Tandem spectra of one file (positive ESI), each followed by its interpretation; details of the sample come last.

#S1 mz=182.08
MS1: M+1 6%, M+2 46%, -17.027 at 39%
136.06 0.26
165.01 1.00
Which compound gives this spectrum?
Composition C9H12NO3+; not identified further. A better scan would help confirm this. Observed at 765 s. Energy setting: 35.

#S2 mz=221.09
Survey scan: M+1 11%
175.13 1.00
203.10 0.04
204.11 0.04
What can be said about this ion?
Best ion formula, uncertain: C11H13N2O3+. A better scan would help confirm this. Observed at 741 s. Energy setting: 35.

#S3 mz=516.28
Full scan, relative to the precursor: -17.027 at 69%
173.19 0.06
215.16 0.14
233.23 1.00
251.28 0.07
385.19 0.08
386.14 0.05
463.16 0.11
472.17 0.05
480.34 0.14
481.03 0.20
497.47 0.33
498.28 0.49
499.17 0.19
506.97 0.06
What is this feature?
Best ion formula, uncertain: C25H42NO10+. The call may need more than this one scan. Observed at 1683 s. Energy setting: 35.

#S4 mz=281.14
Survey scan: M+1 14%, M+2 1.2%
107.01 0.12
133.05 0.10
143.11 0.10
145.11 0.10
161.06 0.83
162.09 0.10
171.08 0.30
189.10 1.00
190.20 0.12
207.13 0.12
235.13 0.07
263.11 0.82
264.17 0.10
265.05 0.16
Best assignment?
Best ion formula, uncertain: C15H21O5+. The call may need more than this one scan. Observed at 1677 s. Energy setting: 35.

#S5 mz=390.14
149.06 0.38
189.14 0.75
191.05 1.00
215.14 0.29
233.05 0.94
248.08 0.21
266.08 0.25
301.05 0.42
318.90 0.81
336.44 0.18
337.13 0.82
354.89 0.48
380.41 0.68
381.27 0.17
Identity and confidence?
Best ion formula, uncertain: C16H24NO10+. The call may need more than this one scan. Observed at 1114 s. Energy setting: 35.

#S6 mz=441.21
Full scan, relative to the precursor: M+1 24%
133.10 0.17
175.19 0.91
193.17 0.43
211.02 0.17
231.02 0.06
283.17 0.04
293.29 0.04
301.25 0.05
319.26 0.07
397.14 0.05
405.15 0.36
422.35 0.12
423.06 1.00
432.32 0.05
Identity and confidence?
Best ion formula, uncertain: C20H34NaO9+. The call may need more than this one scan. Observed at 1551 s. Energy setting: 35.

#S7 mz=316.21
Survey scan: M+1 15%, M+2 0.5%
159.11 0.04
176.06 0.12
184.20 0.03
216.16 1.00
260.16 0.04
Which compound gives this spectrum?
Best ion formula, uncertain: C16H30NO5+. The call may need more than this one scan. Observed at 1080 s. Energy setting: 35.

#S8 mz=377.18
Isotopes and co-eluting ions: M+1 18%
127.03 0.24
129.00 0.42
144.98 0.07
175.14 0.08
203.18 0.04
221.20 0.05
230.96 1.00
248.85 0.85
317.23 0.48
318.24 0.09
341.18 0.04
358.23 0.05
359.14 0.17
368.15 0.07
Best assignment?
Best ion formula, uncertain: C17H29O9+. The call may need more than this one scan. Observed at 1400 s. Energy setting: 35.

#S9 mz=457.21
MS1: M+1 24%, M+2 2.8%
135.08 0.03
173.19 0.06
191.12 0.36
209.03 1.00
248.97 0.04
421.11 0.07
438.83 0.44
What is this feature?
Best ion formula, uncertain: C22H33O10+. The call may need more than this one scan. Observed at 1524 s. Energy setting: 35.

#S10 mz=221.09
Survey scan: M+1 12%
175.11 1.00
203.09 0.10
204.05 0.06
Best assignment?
Best ion formula, uncertain: C11H13N2O3+. A better scan would help confirm this. Observed at 676 s. Energy setting: 35.

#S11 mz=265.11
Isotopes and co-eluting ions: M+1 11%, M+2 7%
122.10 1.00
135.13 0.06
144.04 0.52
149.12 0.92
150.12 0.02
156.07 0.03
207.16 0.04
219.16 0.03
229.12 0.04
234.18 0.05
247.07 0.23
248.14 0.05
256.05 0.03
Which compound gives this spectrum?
Best ion formula, uncertain: C12H17N4OS+. The call may need more than this one scan. Observed at 681 s. Energy setting: 35.

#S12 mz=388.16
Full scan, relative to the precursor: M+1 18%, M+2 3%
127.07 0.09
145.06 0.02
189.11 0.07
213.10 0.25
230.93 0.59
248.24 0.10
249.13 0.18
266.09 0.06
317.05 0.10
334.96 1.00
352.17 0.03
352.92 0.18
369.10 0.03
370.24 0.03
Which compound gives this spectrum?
Best ion formula, uncertain: C17H26NO9+. The call may need more than this one scan. Observed at 1450 s. Energy setting: 35.

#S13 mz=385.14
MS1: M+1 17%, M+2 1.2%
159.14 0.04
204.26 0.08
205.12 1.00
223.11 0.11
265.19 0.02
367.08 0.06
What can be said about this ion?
Tentatively Tyrosine, NC(Cc1ccc(O)cc1)C(=O)O or a related isomer (C9H11NO3, [2M+Na]+). This ion alone may not settle the call. Observed at 757 s. Energy setting: 35.

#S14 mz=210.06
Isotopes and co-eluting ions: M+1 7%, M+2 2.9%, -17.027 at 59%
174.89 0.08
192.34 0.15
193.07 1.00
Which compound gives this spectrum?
Best ion formula, uncertain: C6H12NO7+. The call may need more than this one scan. Observed at 645 s. Energy setting: 35.

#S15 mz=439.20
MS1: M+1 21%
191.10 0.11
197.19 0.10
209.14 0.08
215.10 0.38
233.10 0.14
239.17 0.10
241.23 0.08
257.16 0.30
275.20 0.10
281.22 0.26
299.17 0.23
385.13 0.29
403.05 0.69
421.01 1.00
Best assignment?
Best ion formula, uncertain: C22H31O9+. The call may need more than this one scan. Observed at 1527 s. Energy setting: 35.

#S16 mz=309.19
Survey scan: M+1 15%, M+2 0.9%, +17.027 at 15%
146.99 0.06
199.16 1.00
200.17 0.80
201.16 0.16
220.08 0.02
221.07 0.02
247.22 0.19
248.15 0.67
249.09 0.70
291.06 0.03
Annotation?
Best ion formula, uncertain: C14H29O7+. The call may need more than this one scan. Observed at 1237 s. Energy setting: 35.

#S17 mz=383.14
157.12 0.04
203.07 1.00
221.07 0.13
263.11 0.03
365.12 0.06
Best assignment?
Best ion formula, uncertain: C17H23N2O8+. The call may need more than this one scan. Observed at 793 s. Energy setting: 35.

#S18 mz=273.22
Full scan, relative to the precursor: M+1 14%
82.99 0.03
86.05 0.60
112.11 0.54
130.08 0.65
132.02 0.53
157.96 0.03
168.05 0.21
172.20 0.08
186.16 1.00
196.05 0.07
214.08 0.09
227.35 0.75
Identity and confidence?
Best ion formula, uncertain: C14H29N2O3+. The call may need more than this one scan. Observed at 1204 s. Energy setting: 35.

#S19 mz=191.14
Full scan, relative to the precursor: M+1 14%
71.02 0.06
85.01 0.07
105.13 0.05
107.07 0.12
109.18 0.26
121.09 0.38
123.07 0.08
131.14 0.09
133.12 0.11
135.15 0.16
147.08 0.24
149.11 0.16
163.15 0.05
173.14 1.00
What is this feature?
Best ion formula, uncertain: C13H19O+. The call may need more than this one scan. Observed at 1528 s. Energy setting: 35.

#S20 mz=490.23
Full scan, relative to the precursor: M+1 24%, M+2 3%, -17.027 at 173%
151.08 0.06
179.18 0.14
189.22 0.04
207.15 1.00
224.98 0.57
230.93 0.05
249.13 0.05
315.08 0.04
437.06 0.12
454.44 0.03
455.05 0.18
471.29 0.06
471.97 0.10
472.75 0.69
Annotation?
Best ion formula, uncertain: C22H36NO11+. The call may need more than this one scan. Observed at 1426 s. Energy setting: 35.

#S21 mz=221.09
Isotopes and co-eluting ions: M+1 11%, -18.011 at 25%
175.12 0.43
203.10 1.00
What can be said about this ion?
Best ion formula, uncertain: C11H13N2O3+. The call may need more than this one scan. Observed at 819 s. Energy setting: 35.

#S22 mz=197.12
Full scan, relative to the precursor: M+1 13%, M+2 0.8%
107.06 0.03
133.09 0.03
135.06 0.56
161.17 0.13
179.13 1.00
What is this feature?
Best ion formula, uncertain: C11H17O3+. The call may need more than this one scan. Observed at 1607 s. Energy setting: 35.

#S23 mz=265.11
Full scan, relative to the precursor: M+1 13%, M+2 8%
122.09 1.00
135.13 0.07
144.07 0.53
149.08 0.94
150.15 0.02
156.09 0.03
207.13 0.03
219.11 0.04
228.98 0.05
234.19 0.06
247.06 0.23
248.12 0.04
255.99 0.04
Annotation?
Best ion formula, uncertain: C12H17N4OS+. The call may need more than this one scan. Observed at 654 s. Energy setting: 35.

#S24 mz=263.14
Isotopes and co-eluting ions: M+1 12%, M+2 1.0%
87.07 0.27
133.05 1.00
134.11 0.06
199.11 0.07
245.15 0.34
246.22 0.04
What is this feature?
Best ion formula, uncertain: C14H19N2O3+. The call may need more than this one scan. Observed at 1022 s. Energy setting: 35.

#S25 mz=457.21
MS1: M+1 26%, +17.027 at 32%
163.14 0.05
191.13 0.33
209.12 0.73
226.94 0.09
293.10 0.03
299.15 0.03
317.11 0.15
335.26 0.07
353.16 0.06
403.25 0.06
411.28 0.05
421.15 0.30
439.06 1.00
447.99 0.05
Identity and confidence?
Best ion formula, uncertain: C22H33O10+. The call may need more than this one scan. Observed at 1558 s. Energy setting: 35.

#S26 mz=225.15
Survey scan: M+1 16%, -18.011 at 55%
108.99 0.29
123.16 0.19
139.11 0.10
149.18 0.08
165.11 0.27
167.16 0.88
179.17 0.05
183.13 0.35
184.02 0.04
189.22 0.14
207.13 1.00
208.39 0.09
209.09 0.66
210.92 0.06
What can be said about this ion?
Best ion formula, uncertain: C13H21O3+. The call may need more than this one scan. Observed at 1647 s. Energy setting: 35.

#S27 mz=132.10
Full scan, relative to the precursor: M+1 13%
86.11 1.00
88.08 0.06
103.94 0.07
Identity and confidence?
Composition C6H14NO2+; not identified further. A better scan would help confirm this. Observed at 779 s. Energy setting: 35.

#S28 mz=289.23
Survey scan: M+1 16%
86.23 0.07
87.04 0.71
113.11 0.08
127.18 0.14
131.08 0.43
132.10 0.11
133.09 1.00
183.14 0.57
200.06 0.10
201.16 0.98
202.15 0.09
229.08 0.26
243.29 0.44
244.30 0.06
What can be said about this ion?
Best ion formula, uncertain: C18H29N2O+. The call may need more than this one scan. Observed at 1288 s. Energy setting: 35.

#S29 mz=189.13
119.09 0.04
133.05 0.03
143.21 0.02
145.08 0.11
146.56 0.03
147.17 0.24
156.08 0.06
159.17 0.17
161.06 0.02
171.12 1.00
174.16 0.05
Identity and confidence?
Best ion formula, uncertain: C13H17O+. The call may need more than this one scan. The spectrum may be mixed. Observed at 1297 s. Energy setting: 35.

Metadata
Listed for the study as a whole: Physcomitrium patens, blank sample
Mass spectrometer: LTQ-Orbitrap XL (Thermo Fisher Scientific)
Sample: organism: Physcomitrium patens; strain: Gransden; tissue: gametophore; treatment: 15N treatment
Dataset: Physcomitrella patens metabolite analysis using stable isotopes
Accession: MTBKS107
